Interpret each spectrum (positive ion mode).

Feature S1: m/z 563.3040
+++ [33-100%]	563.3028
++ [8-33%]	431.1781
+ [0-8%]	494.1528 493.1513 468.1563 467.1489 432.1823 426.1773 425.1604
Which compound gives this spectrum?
Best ion formula, uncertain: C25H48NaO12+. Another ion of the same compound would help confirm this. Eluted at 266 s.

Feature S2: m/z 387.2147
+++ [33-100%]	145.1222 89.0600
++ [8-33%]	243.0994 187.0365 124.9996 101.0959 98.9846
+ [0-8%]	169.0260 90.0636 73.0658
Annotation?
Likely bis[2-(2-butoxyethoxy)ethyl] hydrogen phosphate, CCCCOCCOCCOP(=O)(O)OCCOCCOCCCC (C16H35O8P, [M+H]+). Likely class: Organic phosphoric acids and derivatives. (p = 0.70). Eluted at 268 s.
Annotated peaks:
  89.0600 = C4H9O2+
  98.9846 = H4O4P+
  101.0959 = C6H13O+ (*CCOCCCC)
  124.9996 = C2H6O4P+
  145.1222 = C8H17O2+ (*CCOCCOCCCC)
  169.0260 = C4H10O5P+
  187.0365 = C4H12O6P+
  243.0994 = C8H20O6P+ (*OP(=O)(O)OCCOCCOCCCC)
Possible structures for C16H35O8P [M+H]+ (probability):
  bis[2-(2-butoxyethoxy)ethyl] hydrogen phosphate, CCCCOCCOCCOP(=O)(O)OCCOCCOCCCC, p=0.70
  other, p=0.30

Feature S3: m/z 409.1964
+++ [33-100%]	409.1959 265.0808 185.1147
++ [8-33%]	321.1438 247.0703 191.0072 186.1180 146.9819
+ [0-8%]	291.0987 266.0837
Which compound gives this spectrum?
[M+Na]+ of C16H35O8P; best candidate, uncertain: bis[2-(2-butoxyethoxy)ethyl] hydrogen phosphate, CCCCOCCOCCOP(=O)(O)OCCOCCOCCCC. Likely class: Organic phosphoric acids and derivatives. (p = 0.69). Eluted at 268 s.
Annotated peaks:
  146.9819 = C2H5NaO4P+
  185.1147 = C8H18NaO3+
  191.0072 = C4H9NaO5P+
  247.0703 = C8H17NaO5P+
  265.0808 = C8H19NaO6P+
  321.1438 = C12H27NaO6P+ loss of C4H8O2
  409.1959 = precursor
Possible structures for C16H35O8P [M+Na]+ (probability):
  bis[2-(2-butoxyethoxy)ethyl] hydrogen phosphate, CCCCOCCOCCOP(=O)(O)OCCOCCOCCCC, p=0.69
  other, p=0.31

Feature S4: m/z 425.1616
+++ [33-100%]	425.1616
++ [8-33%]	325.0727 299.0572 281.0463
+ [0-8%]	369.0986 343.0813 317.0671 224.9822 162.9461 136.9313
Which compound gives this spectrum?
Reads as metal adduct ion. (p = 0.51). Eluted at 268 s.

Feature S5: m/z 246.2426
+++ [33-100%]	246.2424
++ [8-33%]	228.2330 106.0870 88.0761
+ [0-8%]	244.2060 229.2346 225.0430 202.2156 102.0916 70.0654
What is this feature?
The ion is C14H32NO2+. (p = 1.00). Eluted at 276 s.
Annotated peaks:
  202.2156 = C12H28NO+ loss of C2H4O
  246.2424 = precursor

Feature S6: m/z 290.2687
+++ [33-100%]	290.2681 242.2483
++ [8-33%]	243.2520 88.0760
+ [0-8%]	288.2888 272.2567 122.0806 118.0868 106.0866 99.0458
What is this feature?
C16H36NO3+; most likely C16H35NO3 as [M+H]+. No structure assigned. Likely class: Organonitrogen compounds. (p = 0.81). Eluted at 320 s.
Annotated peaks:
  88.0760 = C4H10NO+
  118.0868 = C5H12NO2+
  122.0806 = C4H12NO3+
  242.2483 = C15H32NO+ loss of CH4O2
  290.2681 = precursor
Possible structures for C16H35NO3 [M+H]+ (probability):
  N,N-bis(2-hydroxyethyl)dodecan-1-amine oxide, CCCCCCCCCCCC[N+]([O-])(CCO)CCO, p=0.46
  other, p=0.54

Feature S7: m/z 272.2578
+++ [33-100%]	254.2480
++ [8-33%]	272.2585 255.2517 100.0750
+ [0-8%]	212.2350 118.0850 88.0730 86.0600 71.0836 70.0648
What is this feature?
C16H34NO2+; most likely C16H33NO2 as [M+H]+. No structure assigned. (p = 0.81). Eluted at 323 s.
Annotated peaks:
  86.0600 = C4H8NO+
  100.0750 = C5H10NO+
  254.2480 = C16H32NO+ loss of H2O
  272.2585 = precursor
Possible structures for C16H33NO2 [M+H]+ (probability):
  CCCCCCCCCCCCN1CCOC(O)C1 (in silico), p=0.11
  other, p=0.89

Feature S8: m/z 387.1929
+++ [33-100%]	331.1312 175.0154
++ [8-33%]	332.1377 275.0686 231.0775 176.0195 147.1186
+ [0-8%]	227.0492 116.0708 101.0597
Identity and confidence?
Best ion formula, uncertain: C19H32O6P+. (p = 0.66). Eluted at 343 s.
Annotated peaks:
  101.0597 = C5H9O2+
  175.0154 = C6H8O4P+
  231.0775 = C10H16O4P+
  331.1312 = C15H24O6P+ loss of C4H8
Possible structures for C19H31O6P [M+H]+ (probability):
  CC(C)(C)c1ccc(OP2(=O)OCC(CO)(CO)CO2)c(C(C)(C)C)c1 (in silico), p=0.18
  other, p=0.82

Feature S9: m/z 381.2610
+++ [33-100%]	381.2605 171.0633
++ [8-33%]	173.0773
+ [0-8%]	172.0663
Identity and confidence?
Best ion formula, uncertain: C20H38NaO5+. (p = 0.67). Eluted at 350 s.
Annotated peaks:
  171.0633 = C6H12NaO4+
  173.0773 = C6H14NaO4+
  381.2605 = precursor

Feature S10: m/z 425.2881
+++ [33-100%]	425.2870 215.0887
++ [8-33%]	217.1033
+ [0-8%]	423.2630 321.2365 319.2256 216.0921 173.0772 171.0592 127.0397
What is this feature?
C22H42NaO6+; most likely C22H42O6 as [M+Na]+. No structure assigned. (p = 0.75). Eluted at 353 s.
Annotated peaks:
  215.0887 = C8H16NaO5+
  425.2870 = precursor

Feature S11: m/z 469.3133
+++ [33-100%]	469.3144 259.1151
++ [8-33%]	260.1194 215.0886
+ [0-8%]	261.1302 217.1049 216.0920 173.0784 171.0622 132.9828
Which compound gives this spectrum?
Formula candidates: C24H46NaO7+, score 0.43. Eluted at 356 s.

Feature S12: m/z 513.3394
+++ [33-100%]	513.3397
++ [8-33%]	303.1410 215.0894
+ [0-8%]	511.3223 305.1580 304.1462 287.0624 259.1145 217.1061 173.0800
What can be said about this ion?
C26H50NaO8+; most likely C26H50O8 as [M+Na]+. No structure assigned. (p = 0.77). Eluted at 356 s.
Annotated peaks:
  173.0800 = C8H13O4+
  215.0894 = C8H16NaO5+
  217.1061 = C10H17O5+
  259.1145 = C10H20NaO6+
  303.1410 = C12H24NaO7+
  305.1580 = C14H25O7+
  513.3397 = precursor

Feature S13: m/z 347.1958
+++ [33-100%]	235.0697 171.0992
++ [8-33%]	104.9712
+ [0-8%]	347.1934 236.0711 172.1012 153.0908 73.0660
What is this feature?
Best ion formula, uncertain: C15H33NaO5P+. (p = 0.82). Eluted at 377 s.
Annotated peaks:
  104.9712 = H3NaO3P+
  235.0697 = C7H17NaO5P+
  347.1934 = precursor

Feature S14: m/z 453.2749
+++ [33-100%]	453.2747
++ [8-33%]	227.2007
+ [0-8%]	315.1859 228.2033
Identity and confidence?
[M+H]+ of C27H36N2O4; best candidate, uncertain: Repaglinide, CCOc1cc(CC(=O)NC(CC(C)C)c2ccccc2N2CCCCC2)ccc1C(=O)O. This scan alone may not settle the call. (p = 0.56). Eluted at 414 s.
Annotated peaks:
  227.2007 = C14H27O2+
  453.2747 = precursor
Possible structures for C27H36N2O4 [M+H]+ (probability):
  Repaglinide, CCOc1cc(CC(=O)NC(CC(C)C)c2ccccc2N2CCCCC2)ccc1C(=O)O, p=0.56
  other, p=0.44

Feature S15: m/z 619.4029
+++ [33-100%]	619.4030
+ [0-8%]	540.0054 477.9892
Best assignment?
Best ion formula, uncertain: C30H60NaO11+. This scan alone may not settle the call. Eluted at 417 s.

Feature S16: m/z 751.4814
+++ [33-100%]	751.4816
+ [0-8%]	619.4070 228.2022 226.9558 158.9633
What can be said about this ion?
Best ion formula, uncertain: C36H72NaO14+. This scan alone may not settle the call. Eluted at 417 s.

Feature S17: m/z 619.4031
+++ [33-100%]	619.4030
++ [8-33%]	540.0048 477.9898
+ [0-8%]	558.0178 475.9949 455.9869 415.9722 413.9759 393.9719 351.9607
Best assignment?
Best ion formula, uncertain: C30H60NaO11+. Eluted at 418 s.

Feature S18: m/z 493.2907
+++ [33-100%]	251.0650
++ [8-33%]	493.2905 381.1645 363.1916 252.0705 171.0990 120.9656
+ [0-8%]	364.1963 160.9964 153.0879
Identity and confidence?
C22H47NaO8P+; most likely C22H47O8P as [M+Na]+. No structure assigned. (p = 0.82). Eluted at 423 s.
Annotated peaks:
  153.0879 = C7H14NaO2+
  160.9964 = C3H7NaO4P+
  171.0990 = C7H16NaO3+
  251.0650 = C7H17NaO6P+
  363.1916 = C15H33NaO6P+
  381.1645 = C14H31NaO8P+
  493.2905 = precursor

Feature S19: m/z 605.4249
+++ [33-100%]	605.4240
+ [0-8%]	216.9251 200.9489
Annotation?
Best ion formula, uncertain: C30H62NaO10+. Another ion of the same compound would help confirm this. Eluted at 436 s.

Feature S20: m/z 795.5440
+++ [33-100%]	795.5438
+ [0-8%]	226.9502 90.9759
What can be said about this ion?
Best ion formula, uncertain: C39H80NaO14+. Another ion of the same compound would help confirm this. Eluted at 457 s.

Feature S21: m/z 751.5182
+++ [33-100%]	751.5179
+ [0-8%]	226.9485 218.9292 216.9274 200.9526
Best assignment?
Best ion formula, uncertain: C37H76NaO13+. Another ion of the same compound would help confirm this. Eluted at 459 s.

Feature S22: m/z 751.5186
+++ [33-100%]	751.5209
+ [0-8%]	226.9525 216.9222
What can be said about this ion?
The ion is C37H76NaO13+. Another ion of the same compound would help confirm this. Eluted at 461 s.

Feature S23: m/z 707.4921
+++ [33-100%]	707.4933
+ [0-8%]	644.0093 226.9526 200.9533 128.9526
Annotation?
Best ion formula, uncertain: C35H72NaO12+. Another ion of the same compound would help confirm this. Eluted at 462 s.

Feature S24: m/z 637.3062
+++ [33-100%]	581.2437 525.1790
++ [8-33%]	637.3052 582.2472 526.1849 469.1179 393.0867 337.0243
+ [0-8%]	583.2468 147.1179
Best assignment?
Best ion formula, uncertain: C33H51O8P2+. (p = 0.58). Eluted at 491 s.
Annotated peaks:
  337.0243 = C11H15O8P2+
  393.0867 = C15H23O8P2+
  469.1179 = C21H27O8P2+
  525.1790 = C25H35O8P2+
  581.2437 = C29H43O8P2+ loss of C4H8
  637.3052 = precursor
Possible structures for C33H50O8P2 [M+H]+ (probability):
  CC(C)(C)c1ccc(OP2(=O)OCC3(CO2)COP(=O)(Oc2ccc(C(C)(C)C)cc2C(C)(C)C)OC3)c(C(C)(C)C)c1, p=0.47
  other, p=0.53

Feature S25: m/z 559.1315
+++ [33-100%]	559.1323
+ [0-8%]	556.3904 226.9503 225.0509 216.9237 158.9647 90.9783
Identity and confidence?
Reads as siloxane background ion. This scan alone may not settle the call. (p = 0.93). Eluted at 500 s.

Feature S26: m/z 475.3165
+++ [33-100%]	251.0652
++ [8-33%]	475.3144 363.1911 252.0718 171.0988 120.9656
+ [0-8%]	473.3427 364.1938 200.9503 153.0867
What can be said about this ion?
C23H49NaO6P+; most likely C23H49O6P as [M+Na]+. No structure assigned. Likely class: Organic phosphoric acids and derivatives. (p = 0.79). Eluted at 508 s.
Annotated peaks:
  171.0988 = C7H16NaO3+
  251.0652 = C7H17NaO6P+
  363.1911 = C15H33NaO6P+
  475.3144 = precursor

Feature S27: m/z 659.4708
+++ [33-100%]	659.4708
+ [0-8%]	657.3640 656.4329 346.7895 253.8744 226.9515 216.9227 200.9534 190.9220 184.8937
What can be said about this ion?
Best ion formula, uncertain: C34H68NaO10+. Another ion of the same compound would help confirm this. Eluted at 531 s.

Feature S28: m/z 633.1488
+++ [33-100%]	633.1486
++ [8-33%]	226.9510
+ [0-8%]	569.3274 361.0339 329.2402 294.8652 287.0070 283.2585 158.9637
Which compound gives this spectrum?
Best ion formula, uncertain: C33H31Cl2N4O3S+. This scan alone may not settle the call. (p = 0.70). Eluted at 533 s.
Possible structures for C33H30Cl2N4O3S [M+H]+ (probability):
  Cc1cc(C)c(C2C(C#N)=C(N)N(c3ccc(Cl)c([N+](=O)[O-])c3)C3=C2C(=O)CC(C)(C)C3)cc1CSc1ccc(Cl)cc1, p=0.08
  Cc1cc(CSc2ccc(Cl)cc2)c(C)c(C2C(C#N)=C(N)N(c3cc([N+](=O)[O-])ccc3Cl)C3=C2C(=O)CC(C)(C)C3)c1, p=0.04
  Cc1cc(C)c(C2C(C#N)=C(N)N(c3cc([N+](=O)[O-])ccc3Cl)C3=C2C(=O)CC(C)(C)C3)cc1CSc1ccc(Cl)cc1, p=0.04
  Cc1cc(C)c(C2C(C#N)=C(N)N(c3ccc(Cl)cc3[N+](=O)[O-])C3=C2C(=O)CC(C)(C)C3)cc1CSc1ccc(Cl)cc1, p=0.03
  Cc1cc(CSc2ccc(Cl)cc2)c(C)c(C2C(C#N)=C(N)N(c3ccc(Cl)c([N+](=O)[O-])c3)C3=C2C(=O)CC(C)(C)C3)c1, p=0.03
  other, p=0.78

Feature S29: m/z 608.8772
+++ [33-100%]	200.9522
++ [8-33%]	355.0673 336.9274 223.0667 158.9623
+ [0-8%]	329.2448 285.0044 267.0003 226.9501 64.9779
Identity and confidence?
Reads as inorganic or metal-containing ion. (p = 0.80). Eluted at 533 s.

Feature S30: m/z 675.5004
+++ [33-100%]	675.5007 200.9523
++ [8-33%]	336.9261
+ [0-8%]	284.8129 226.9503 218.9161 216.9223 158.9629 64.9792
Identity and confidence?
Reads as inorganic or metal-containing ion. (p = 0.80). Eluted at 541 s.

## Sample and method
Source given for the study: Marine Sediment
MS platform: impact
Study design: Marine reef sediment samples were extracted with methanol and profiled by untargeted LC-MS/MS for a molecular networking survey. No experimental treatment groups are defined; samples are environmental sediments with solvent blanks and standard mixes.
Extract: 50% methanol
Method: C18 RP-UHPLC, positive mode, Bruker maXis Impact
Material: marine reef sediment
Title: SEED Sediment Samples Dec 2018
Repository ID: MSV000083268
